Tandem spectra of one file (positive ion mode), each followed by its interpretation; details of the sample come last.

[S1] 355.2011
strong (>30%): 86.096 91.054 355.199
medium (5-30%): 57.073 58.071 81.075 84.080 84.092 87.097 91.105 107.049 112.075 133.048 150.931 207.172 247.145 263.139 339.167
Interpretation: Ion formula C21H27N2O3+; adduct and structure open. A better scan would help confirm this. (p = 0.95). RT = 14.4 min.
Fragment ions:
355.199 C21H27N2O3+ precursor
263.139 C14H19N2O3+ (C7H8 lost)
247.145 C14H19N2O2+ (C7H8O lost)
112.075 C6H10NO+
107.049 C7H7O+
91.054 C7H7+
86.096 C5H12N+

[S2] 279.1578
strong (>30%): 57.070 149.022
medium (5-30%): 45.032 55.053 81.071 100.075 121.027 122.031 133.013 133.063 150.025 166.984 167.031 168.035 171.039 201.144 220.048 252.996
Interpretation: Ion formula C16H23O4+; adduct and structure open. A better scan would help confirm this. RT = 14.4 min

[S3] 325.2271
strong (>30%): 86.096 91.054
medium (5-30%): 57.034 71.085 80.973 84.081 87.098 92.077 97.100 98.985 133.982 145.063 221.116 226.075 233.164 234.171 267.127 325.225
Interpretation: Likely Denatonium, CC[N+](CC)(CC(=O)Nc1c(C)cccc1C)Cc1ccccc1 (C21H29N2O, [M]+). Likely class: Carboxylic acids and derivatives. (p = 0.86). RT = 14.4 min.
Fragment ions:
325.225 C21H29N2O+ precursor
233.164 C14H21N2O+ (C7H8 lost)
97.100 C7H13+
91.054 C7H7+ benzyl/tropylium
86.096 C5H12N+
84.081 C5H10N+
71.085 C5H11+
57.034 C3H5O+
Candidates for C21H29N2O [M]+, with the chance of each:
Denatonium, CC[N+](CC)(CC(=O)Nc1c(C)cccc1C)Cc1ccccc1 0.86
not listed 0.14

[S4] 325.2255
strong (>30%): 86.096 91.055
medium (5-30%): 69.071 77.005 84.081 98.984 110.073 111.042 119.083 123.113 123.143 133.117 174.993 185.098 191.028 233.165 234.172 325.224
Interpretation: Likely Denatonium, CC[N+](CC)(CC(=O)Nc1c(C)cccc1C)Cc1ccccc1 (C21H29N2O, [M]+). Likely class: Carboxylic acids and derivatives. (p = 0.86). RT = 14.4 min.
Fragment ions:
325.224 C21H29N2O+ precursor
233.165 C14H21N2O+ (C7H8 lost)
91.055 C7H7+ benzyl/tropylium
86.096 C5H12N+
84.081 C5H10N+
69.071 C5H9+
Candidates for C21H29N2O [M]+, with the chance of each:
Denatonium, CC[N+](CC)(CC(=O)Nc1c(C)cccc1C)Cc1ccccc1 0.86
not listed 0.14

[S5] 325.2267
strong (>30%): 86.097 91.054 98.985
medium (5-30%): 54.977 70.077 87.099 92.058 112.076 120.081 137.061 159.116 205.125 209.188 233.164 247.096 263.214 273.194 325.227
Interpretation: Likely Denatonium, CC[N+](CC)(CC(=O)Nc1c(C)cccc1C)Cc1ccccc1 (C21H29N2O, [M]+). Likely class: Carboxylic acids and derivatives. (p = 0.86). RT = 14.4 min.
Fragment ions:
325.227 C21H29N2O+ precursor
273.194 C17H25N2O+ (C4H4 lost)
233.164 C14H21N2O+ (C7H8 lost)
159.116 C12H15+ (C9H14N2O lost)
120.081 C8H10N+ from *Nc1c(C)cccc1C
112.076 C6H10NO+
91.054 C7H7+ benzyl/tropylium
86.097 C5H12N+
Candidates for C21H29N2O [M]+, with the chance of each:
Denatonium, CC[N+](CC)(CC(=O)Nc1c(C)cccc1C)Cc1ccccc1 0.86
not listed 0.14

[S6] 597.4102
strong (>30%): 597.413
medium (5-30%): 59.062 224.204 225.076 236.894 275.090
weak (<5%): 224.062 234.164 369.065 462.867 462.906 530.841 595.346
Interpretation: Ion formula probably C33H53N6O4+. RT = 14.4 min

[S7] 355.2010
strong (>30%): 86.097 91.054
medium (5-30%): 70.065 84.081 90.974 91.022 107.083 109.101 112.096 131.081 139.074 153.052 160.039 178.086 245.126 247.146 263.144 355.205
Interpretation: Ion formula C21H27N2O3+; adduct and structure open. A better scan would help confirm this. (p = 0.94). RT = 14.4 min.
Fragment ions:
355.205 C21H27N2O3+ precursor
263.144 C19H19O+ (C2H8N2O2 lost)
247.146 C19H19+ (C2H8N2O3 lost)
178.086 C10H12NO2+ (C11H15NO lost)
160.039 C9H6NO2+ (C12H21NO lost)
139.074 C8H11O2+
131.081 C5H11N2O2+
109.101 C8H13+
91.054 C7H7+
86.097 C5H12N+
84.081 C5H10N+
70.065 C4H8N+

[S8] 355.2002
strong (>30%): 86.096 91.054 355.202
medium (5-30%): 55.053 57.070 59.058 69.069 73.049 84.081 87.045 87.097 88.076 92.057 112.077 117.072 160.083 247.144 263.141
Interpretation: Ion formula probably C21H27N2O3+. A better scan would help confirm this. (p = 0.89). RT = 14.4 min.
Fragment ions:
355.202 C21H27N2O3+ precursor
247.144 C14H19N2O2+ (C7H8O lost)
91.054 C7H7+
88.076 C4H10NO+
87.045 C4H7O2+
86.096 C5H12N+
84.081 C5H10N+
69.069 C5H9+
57.070 C4H9+

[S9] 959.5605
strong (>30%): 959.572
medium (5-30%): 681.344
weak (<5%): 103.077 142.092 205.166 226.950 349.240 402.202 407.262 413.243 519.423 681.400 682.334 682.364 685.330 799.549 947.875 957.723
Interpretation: Ion formula probably C51H85NaO13P+. RT = 14.5 min

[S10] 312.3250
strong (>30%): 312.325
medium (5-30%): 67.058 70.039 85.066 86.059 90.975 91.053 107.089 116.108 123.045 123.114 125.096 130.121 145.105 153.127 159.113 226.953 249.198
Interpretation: Ion formula probably C20H42NO+. RT = 14.5 min

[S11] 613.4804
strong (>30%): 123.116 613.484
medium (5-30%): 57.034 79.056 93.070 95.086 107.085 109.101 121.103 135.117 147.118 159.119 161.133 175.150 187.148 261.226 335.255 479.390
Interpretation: Ion C39H65O5+, likely [M+H]+ of C39H64O5; structure open. RT = 14.5 min

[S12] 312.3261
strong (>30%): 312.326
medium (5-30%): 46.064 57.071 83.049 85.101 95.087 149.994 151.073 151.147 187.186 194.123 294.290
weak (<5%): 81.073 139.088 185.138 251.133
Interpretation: Ion formula probably C20H42NO+. RT = 14.5 min

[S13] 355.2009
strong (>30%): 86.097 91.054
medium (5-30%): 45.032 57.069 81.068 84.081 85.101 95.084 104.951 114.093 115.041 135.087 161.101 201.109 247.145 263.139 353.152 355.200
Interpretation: Ion formula C21H27N2O3+; adduct and structure open. A better scan would help confirm this. (p = 0.93). RT = 14.5 min.
Fragment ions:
355.200 C21H27N2O3+ precursor
263.139 C14H19N2O3+ (C7H8 lost)
247.145 C14H19N2O2+ (C7H8O lost)
91.054 C7H7+
86.097 C5H12N+
85.101 C6H13+
84.081 C5H10N+
57.069 C4H9+
45.032 C2H5O+

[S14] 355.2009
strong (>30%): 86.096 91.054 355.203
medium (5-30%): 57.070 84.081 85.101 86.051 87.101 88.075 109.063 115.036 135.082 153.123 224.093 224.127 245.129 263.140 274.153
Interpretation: Ion formula C21H27N2O3+; adduct and structure open. A better scan would help confirm this. (p = 0.93). RT = 14.5 min.
Fragment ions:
355.203 C21H27N2O3+ precursor
263.140 C14H19N2O3+ (C7H8 lost)
245.129 C14H17N2O2+ (C7H10O lost)
224.127 C12H18NO3+ (C9H9N lost)
91.054 C7H7+
88.075 C4H10NO+
86.096 C5H12N+
85.101 C6H13+
84.081 C5H10N+
57.070 C4H9+

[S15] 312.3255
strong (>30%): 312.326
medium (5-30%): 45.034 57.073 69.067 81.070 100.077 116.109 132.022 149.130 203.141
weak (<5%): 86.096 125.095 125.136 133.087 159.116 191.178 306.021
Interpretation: Ion formula probably C20H42NO+. A better scan would help confirm this. RT = 14.5 min

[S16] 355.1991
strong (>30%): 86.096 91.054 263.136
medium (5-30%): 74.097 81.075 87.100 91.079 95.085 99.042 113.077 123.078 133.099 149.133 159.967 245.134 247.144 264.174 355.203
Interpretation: Ion formula C21H27N2O3+; adduct and structure open. A better scan would help confirm this. (p = 0.93). RT = 14.5 min.
Fragment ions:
355.203 C21H27N2O3+ precursor
264.174 C19H22N+ (C2H5NO3 lost)
247.144 C14H19N2O2+ (C7H8O lost)
149.133 C11H17+
95.085 C7H11+
91.054 C7H7+
86.096 C5H12N+
74.097 C4H12N+

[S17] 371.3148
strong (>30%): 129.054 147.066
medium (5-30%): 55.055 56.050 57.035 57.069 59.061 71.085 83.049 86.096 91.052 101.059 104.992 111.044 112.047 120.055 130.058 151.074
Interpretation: Small ions: 120.055 C6H6N3+, 86.096 C5H12N+, 71.085 C5H11+, 59.061 C2H7N2+, 57.069 C4H9+, 56.050 C3H6N+, 55.055 C4H7+. No formula scored well. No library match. RT = 14.5 min

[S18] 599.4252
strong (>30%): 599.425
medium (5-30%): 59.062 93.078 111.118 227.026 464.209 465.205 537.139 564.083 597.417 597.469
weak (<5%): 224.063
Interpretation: Ion formula probably C35H60NaO6+. A better scan would help confirm this. RT = 14.6 min

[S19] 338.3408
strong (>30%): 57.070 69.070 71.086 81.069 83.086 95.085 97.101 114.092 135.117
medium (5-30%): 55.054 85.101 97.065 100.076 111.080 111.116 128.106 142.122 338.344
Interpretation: Ion C22H44NO+, likely [M+H]+ of C22H43NO; structure open. Likely class: Fatty Acyls. (p = 0.93). RT = 14.6 min.
Fragment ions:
338.344 C22H44NO+ precursor
142.122 C8H16NO+ (C14H28 lost)
135.117 C10H15+
114.092 C6H12NO+
111.116 C8H15+
111.080 C7H11O+
100.076 C5H10NO+
97.101 C7H13+
97.065 C6H9O+
95.085 C7H11+
85.101 C6H13+
83.086 C6H11+
81.069 C6H9+
71.086 C5H11+
69.070 C5H9+
57.070 C4H9+
55.054 C4H7+

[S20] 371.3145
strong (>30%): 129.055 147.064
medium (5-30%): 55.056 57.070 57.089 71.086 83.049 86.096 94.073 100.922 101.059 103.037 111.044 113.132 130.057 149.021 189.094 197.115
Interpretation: Small ions: 129.055 C6H9O3+, 113.132 C8H17+, 111.044 C6H7O2+, 86.096 C5H12N+, 71.086 C5H11+, 57.070 C4H9+. No formula scored well. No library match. RT = 14.6 min

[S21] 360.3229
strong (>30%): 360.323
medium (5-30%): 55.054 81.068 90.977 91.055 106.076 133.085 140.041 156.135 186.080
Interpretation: Ion formula C22H43NNaO+; adduct and structure open. This ion alone may not settle the call. RT = 14.6 min

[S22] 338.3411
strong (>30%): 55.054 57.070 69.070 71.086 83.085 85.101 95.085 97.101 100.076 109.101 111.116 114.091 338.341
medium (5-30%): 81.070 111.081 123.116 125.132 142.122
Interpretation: Ion C22H44NO+, likely [M+H]+ of C22H43NO; structure open. Likely class: Fatty Acyls. (p = 0.92). RT = 14.6 min.
Fragment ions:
338.341 C22H44NO+ precursor
142.122 C8H16NO+ (C14H28 lost)
125.132 C9H17+
123.116 C9H15+
114.091 C6H12NO+
111.116 C8H15+
111.081 C7H11O+
109.101 C8H13+
100.076 C5H10NO+
97.101 C7H13+
95.085 C7H11+
85.101 C6H13+
83.085 C6H11+
81.070 C6H9+
71.086 C5H11+
69.070 C5H9+
57.070 C4H9+
55.054 C4H7+

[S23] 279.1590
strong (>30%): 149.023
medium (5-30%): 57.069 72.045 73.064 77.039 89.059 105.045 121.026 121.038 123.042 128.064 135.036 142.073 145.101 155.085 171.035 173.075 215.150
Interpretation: Ion C16H23O4+, likely [M+H]+ of C16H22O4; structure open. Likely class: Benzene and substituted derivatives. (p = 0.89). RT = 14.6 min.
Fragment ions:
149.023 C8H5O3+ (C8H18O lost)
145.101 C11H13+ (C5H10O4 lost)
77.039 C6H5+
73.064 C4H9O+
57.069 C4H9+
Candidates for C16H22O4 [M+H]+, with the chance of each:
Dibutyl phthalate, CCCCOC(=O)c1ccccc1C(=O)OCCCC 0.39
O=C1CCC2(CC1)OOC1(O2)C2CC3CC(C2)CC1C3 0.15
Diisobutyl phthalate, CC(C)COC(=O)c1ccccc1C(=O)OCC(C)C 0.08
not listed 0.38

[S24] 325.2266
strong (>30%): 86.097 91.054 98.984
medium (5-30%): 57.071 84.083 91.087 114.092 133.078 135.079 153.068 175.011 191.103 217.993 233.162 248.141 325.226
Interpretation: Ion formula C21H29N2O+; adduct and structure open. A better scan would help confirm this. (p = 0.95). RT = 14.6 min.
Fragment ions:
325.226 C21H29N2O+ precursor
91.087 C3H11N2O+
91.054 C7H7+
86.097 C5H12N+
57.071 C4H9+

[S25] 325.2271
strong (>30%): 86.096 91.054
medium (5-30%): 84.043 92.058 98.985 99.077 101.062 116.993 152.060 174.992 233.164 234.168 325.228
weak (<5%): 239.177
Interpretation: Likely Denatonium, CC[N+](CC)(CC(=O)Nc1c(C)cccc1C)Cc1ccccc1 (C21H29N2O, [M]+). Likely class: Carboxylic acids and derivatives. (p = 0.89). RT = 14.6 min.
Fragment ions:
325.228 C21H29N2O+ precursor
233.164 C14H21N2O+ (C7H8 lost)
91.054 C7H7+ benzyl/tropylium
86.096 C5H12N+
Candidates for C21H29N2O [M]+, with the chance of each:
Denatonium, CC[N+](CC)(CC(=O)Nc1c(C)cccc1C)Cc1ccccc1 0.89
not listed 0.11

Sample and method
Acquired on: Bruker Daltonics maXis series
Method: diluted 1:10 injection, positive mode
Run type: pooled QC
Project: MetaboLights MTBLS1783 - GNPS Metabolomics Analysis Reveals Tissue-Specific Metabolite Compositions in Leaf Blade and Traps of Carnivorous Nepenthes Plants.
